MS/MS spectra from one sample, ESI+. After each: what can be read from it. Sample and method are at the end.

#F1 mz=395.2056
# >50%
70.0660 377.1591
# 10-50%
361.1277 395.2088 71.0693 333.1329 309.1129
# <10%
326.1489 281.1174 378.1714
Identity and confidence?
Ion formula C24H28NO4+; adduct and structure open. What was isolated is the M+1 isotope of that ion. RT 2.1 min.

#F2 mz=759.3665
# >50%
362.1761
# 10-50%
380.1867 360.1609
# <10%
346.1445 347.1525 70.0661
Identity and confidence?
Tentative composition C46H51N2O8+. This ion alone may not settle the call. Estimated probability 0.84. RT 2.1 min.
Fragment ions: m/z 346.1445 C22H20NO3+; m/z 360.1609 C23H22NO3+; m/z 362.1761 C23H24NO3+; m/z 380.1867 C23H26NO4+

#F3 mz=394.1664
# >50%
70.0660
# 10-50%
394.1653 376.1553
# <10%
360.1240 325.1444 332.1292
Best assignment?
Likely formula C23H23NO5 ([M+H]+, ion C23H24NO5+). Estimated probability 0.86. RT 2.1 min.
Fragment ions: m/z 70.0660 C4H8N+; m/z 325.1444 C20H21O4+ loss of C3H3NO; m/z 332.1292 C21H18NO3+ loss of C2H6O2; m/z 360.1240 C22H18NO4+ loss of CH6O; m/z 376.1553 C23H22NO4+ loss of H2O; m/z 394.1653 precursor

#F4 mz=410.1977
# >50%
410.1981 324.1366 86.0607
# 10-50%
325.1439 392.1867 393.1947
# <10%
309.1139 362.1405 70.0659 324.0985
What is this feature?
Likely formula C24H27NO5 ([M+H]+, ion C24H28NO5+). Estimated probability 0.96. RT 2.1 min.
Chance of each structure for C24H27NO5 [M+H]+: COc1cc2c(cc1OC)-c1cc(OC)c(OC)cc1C1CN3CCCC3(O)C=C21: 8%; COc1cc2c3c(c4cc(OC)c(OC)cc4c2cc1OC)C[N+]1([O-])CCCC1C3: 6%; something else: 86%
Fragment ions: m/z 70.0659 C4H8N+; m/z 86.0607 C4H8NO+; m/z 309.1139 C19H17O4+ loss of C5H11NO; m/z 324.1366 C23H18NO+ loss of CH10O4; m/z 325.1439 C20H21O4+ loss of C4H7NO; m/z 362.1405 C22H20NO4+ loss of C2H8O; m/z 392.1867 C24H26NO4+ loss of H2O; m/z 410.1981 precursor

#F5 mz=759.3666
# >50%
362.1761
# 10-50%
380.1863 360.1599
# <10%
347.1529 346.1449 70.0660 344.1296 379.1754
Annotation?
Tentative composition C46H51N2O8+. This ion alone may not settle the call. Estimated probability 0.86. RT 2.1 min.
Fragment ions: m/z 346.1449 C22H20NO3+; m/z 347.1529 C25H19N2+; m/z 360.1599 C23H22NO3+; m/z 362.1761 C23H24NO3+; m/z 380.1863 C23H26NO4+

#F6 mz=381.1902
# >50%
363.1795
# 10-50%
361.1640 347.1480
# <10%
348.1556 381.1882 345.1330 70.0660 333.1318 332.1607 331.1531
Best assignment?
Tentative composition C23H26NO4+. What was isolated is the M+1 isotope of that ion. RT 2.2 min.

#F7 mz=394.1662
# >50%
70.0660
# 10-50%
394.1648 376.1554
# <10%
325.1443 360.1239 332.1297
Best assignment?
Likely formula C23H23NO5 ([M+H]+, ion C23H24NO5+). Estimated probability 0.86. RT 2.2 min.
Fragment ions: m/z 70.0660 C4H8N+; m/z 325.1443 C20H21O4+ loss of C3H3NO; m/z 360.1239 C22H18NO4+ loss of CH6O; m/z 376.1554 C23H22NO4+ loss of H2O; m/z 394.1648 precursor

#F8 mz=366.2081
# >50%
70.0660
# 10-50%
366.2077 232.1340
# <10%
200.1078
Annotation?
Tentative composition C23H28NO3+. Estimated probability 0.51. RT 2.2 min.
Fragment ions: m/z 70.0660 C4H8N+; m/z 232.1340 C14H18NO2+ loss of C9H10O; m/z 366.2077 precursor

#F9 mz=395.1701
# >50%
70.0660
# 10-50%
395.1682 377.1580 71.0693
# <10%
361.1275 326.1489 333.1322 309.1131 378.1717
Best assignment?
Likely formula C23H23NO5 ([M+H]+, ion C23H24NO5+). What was isolated is the M+1 isotope of that ion. Estimated probability 0.80. RT 2.2 min.

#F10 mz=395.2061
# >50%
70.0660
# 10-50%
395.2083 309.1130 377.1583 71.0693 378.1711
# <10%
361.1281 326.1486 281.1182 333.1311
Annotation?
Ion formula C24H28NO4+; adduct and structure open. What was isolated is the M+1 isotope of that ion. Estimated probability 0.93. RT 2.2 min.

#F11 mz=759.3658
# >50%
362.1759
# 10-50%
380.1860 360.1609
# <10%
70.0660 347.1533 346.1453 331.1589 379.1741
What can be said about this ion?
Tentative composition C46H51N2O8+. This ion alone may not settle the call. Estimated probability 0.87. RT 2.2 min.
Fragment ions: m/z 70.0660 C4H8N+; m/z 346.1453 C22H20NO3+; m/z 347.1533 C25H19N2+; m/z 360.1609 C23H22NO3+; m/z 362.1759 C23H24NO3+; m/z 380.1860 C23H26NO4+

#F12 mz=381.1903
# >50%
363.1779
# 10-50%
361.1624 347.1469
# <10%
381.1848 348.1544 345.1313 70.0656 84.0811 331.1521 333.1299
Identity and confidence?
Tentative composition C23H26NO4+. What was isolated is the M+1 isotope of that ion. RT 2.2 min.

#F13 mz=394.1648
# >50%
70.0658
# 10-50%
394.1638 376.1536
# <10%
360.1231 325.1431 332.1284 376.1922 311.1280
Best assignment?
Likely formula C23H23NO5 ([M+H]+, ion C23H24NO5+). Estimated probability 0.86. RT 2.2 min.
Fragment ions: m/z 70.0658 C4H8N+; m/z 325.1431 C20H21O4+ loss of C3H3NO; m/z 332.1284 C21H18NO3+ loss of C2H6O2; m/z 360.1231 C22H18NO4+ loss of CH6O; m/z 376.1536 C23H22NO4+ loss of H2O; m/z 394.1638 precursor

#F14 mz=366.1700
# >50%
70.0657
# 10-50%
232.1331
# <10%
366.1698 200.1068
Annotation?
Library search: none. Formula candidates: C22H24NO4+ 0.74. Top candidate: [M+H]+ of C22H23NO4. If C22H24NO4+: fragment formulas: 232.1331 C14H18NO2+, 70.0657 C4H8N+. RT 2.2 min.

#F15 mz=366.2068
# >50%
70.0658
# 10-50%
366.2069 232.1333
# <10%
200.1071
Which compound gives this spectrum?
Likely formula C23H27NO3 ([M+H]+, ion C23H28NO3+). Estimated probability 0.71. RT 2.2 min.
Chance of each structure for C23H27NO3 [M+H]+: O,O-Dimethylphyllostemine, COc1ccc(C2=C(c3ccc(OC)c(OC)c3)CC3CCCN3C2)cc1: 11%; COc1cc(C2=C(c3ccc(CO)cc3)CC3CCCN3C2)ccc1CO: 11%; COc1cccc(C2=C(c3ccc(OC)c(OC)c3)CC3CCCN3C2)c1 (in silico): 10%; COc1cccc(C2=C(c3ccc(OC)c(OC)c3)CN3CCCC3C2)c1: 8%; COc1ccc(C2=C(c3ccc(OC)c(OC)c3)CN3CCCC3C2)cc1: 7%; something else: 53%
Fragment ions: m/z 70.0658 C4H8N+; m/z 232.1333 C14H18NO2+ loss of C9H10O; m/z 366.2069 precursor

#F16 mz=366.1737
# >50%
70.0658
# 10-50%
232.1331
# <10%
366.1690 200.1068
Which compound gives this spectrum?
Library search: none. Formula candidates: C19H28NO4S+ 0.46. Small ions: 70.0658 C4H8N+. Possible markers: 70.0658 (proline immonium). RT 2.2 min.

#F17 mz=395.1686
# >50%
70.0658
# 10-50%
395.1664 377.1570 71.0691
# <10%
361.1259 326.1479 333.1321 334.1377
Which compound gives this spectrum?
Likely formula C23H23NO5 ([M+H]+, ion C23H24NO5+). What was isolated is the M+1 isotope of that ion. Estimated probability 0.80. RT 2.2 min.

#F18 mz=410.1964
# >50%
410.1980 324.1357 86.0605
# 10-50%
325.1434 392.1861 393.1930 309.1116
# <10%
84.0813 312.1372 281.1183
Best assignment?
Likely formula C24H27NO5 ([M+H]+, ion C24H28NO5+). Estimated probability 0.97. RT 2.2 min.
Chance of each structure for C24H27NO5 [M+H]+: COc1cc2c(cc1OC)-c1cc(OC)c(OC)cc1C1CN3CCCC3(O)C=C21: 8%; COc1cc2c3c(c4cc(OC)c(OC)cc4c2cc1OC)C[N+]1([O-])CCCC1C3: 6%; something else: 86%
Fragment ions: m/z 84.0813 C5H10N+; m/z 86.0605 C4H8NO+; m/z 309.1116 C19H17O4+ loss of C5H11NO; m/z 325.1434 C20H21O4+ loss of C4H7NO; m/z 392.1861 C24H26NO4+ loss of H2O; m/z 410.1980 precursor

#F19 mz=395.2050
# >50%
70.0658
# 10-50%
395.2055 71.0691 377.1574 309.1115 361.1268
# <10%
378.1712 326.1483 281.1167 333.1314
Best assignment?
Ion formula C24H28NO4+; adduct and structure open. What was isolated is the M+1 isotope of that ion. Estimated probability 0.96. RT 2.2 min.

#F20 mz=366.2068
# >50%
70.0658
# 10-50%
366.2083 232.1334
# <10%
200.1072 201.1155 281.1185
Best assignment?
Tentative composition C23H28NO3+. Estimated probability 0.51. RT 2.2 min.
Fragment ions: m/z 70.0658 C4H8N+; m/z 232.1334 C14H18NO2+ loss of C9H10O; m/z 366.2083 precursor

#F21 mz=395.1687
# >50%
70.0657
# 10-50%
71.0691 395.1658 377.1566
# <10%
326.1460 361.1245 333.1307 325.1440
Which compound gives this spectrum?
Likely formula C23H23NO5 ([M+H]+, ion C23H24NO5+). What was isolated is the M+1 isotope of that ion. Estimated probability 0.80. RT 2.3 min.

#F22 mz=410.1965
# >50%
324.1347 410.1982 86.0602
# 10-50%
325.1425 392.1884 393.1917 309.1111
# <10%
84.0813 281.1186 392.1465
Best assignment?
Likely formula C24H27NO5 ([M+H]+, ion C24H28NO5+). Likely class: Phenanthrenes and derivatives. Estimated probability 0.97. RT 2.3 min.
Chance of each structure for C24H27NO5 [M+H]+: COc1cc2c(cc1OC)-c1cc(OC)c(OC)cc1C1CN3CCCC3(O)C=C21: 8%; COc1cc2c3c(c4cc(OC)c(OC)cc4c2cc1OC)C[N+]1([O-])CCCC1C3: 6%; something else: 86%
Fragment ions: m/z 84.0813 C5H10N+; m/z 86.0602 C4H8NO+; m/z 281.1186 C18H17O3+ loss of C6H11NO2; m/z 309.1111 C19H17O4+ loss of C5H11NO; m/z 325.1425 C20H21O4+ loss of C4H7NO; m/z 392.1884 C24H26NO4+ loss of H2O; m/z 410.1982 precursor

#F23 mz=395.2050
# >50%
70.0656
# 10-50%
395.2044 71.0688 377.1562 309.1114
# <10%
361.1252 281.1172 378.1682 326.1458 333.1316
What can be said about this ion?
Ion formula C24H28NO4+; adduct and structure open. What was isolated is the M+1 isotope of that ion. Estimated probability 0.95. RT 2.3 min.

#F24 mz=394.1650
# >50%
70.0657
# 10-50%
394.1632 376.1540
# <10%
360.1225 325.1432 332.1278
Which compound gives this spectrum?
Likely formula C23H23NO5 ([M+H]+, ion C23H24NO5+). Estimated probability 0.86. RT 2.3 min.
Fragment ions: m/z 70.0657 C4H8N+; m/z 325.1432 C20H21O4+ loss of C3H3NO; m/z 360.1225 C22H18NO4+ loss of CH6O; m/z 376.1540 C23H22NO4+ loss of H2O; m/z 394.1632 precursor

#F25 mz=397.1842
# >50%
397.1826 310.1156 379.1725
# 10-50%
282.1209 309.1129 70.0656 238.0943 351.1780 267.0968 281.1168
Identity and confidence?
Ion formula C23H26NO5+; adduct and structure open. What was isolated is the M+1 isotope of that ion. RT 2.3 min.

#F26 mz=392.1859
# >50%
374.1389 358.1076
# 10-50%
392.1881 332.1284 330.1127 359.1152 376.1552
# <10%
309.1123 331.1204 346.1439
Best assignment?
Ion formula C24H26NO4+; adduct and structure open. This ion alone may not settle the call. RT 2.3 min.

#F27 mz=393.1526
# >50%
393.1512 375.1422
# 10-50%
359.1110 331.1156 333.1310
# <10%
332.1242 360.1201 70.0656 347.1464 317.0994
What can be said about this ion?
Tentative composition C23H22NO5+. What was isolated is the M+1 isotope of that ion. RT 2.3 min.

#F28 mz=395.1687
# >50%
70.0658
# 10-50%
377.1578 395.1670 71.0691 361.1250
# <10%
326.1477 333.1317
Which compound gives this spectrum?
Likely formula C23H23NO5 ([M+H]+, ion C23H24NO5+). What was isolated is the M+1 isotope of that ion. Estimated probability 0.80. RT 2.3 min.

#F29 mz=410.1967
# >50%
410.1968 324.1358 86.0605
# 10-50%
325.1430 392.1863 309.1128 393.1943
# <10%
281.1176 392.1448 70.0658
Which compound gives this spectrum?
Likely formula C24H27NO5 ([M+H]+, ion C24H28NO5+). Estimated probability 0.97. RT 2.3 min.
Chance of each structure for C24H27NO5 [M+H]+: COc1cc2c(cc1OC)-c1cc(OC)c(OC)cc1C1CN3CCCC3(O)C=C21: 8%; COc1cc2c3c(c4cc(OC)c(OC)cc4c2cc1OC)C[N+]1([O-])CCCC1C3: 6%; something else: 86%
Fragment ions: m/z 70.0658 C4H8N+; m/z 86.0605 C4H8NO+; m/z 281.1176 C18H17O3+ loss of C6H11NO2; m/z 309.1128 C19H17O4+ loss of C5H11NO; m/z 325.1430 C20H21O4+ loss of C4H7NO; m/z 392.1863 C24H26NO4+ loss of H2O; m/z 410.1968 precursor

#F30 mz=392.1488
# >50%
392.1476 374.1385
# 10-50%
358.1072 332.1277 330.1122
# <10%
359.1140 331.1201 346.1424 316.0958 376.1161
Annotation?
Tentative composition C23H22NO5+. Estimated probability 0.82. RT 2.3 min.
Fragment ions: m/z 316.0958 C20H14NO3+ loss of C3H8O2; m/z 330.1122 C21H16NO3+ loss of C2H6O2; m/z 332.1277 C21H18NO3+ loss of C2H4O2; m/z 346.1424 C22H20NO3+ loss of CH2O2; m/z 358.1072 C22H16NO4+ loss of CH6O; m/z 374.1385 C23H20NO4+ loss of H2O; m/z 392.1476 precursor

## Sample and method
Acquired on: LTQ Orbitrap
Preparation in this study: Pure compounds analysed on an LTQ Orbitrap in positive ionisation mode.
Run type: standard
Material: pure plant-derived natural compound
Method: LTQ Orbitrap, positive mode
Title: MSMS-Chooser-[PF021361-STds]
Accession: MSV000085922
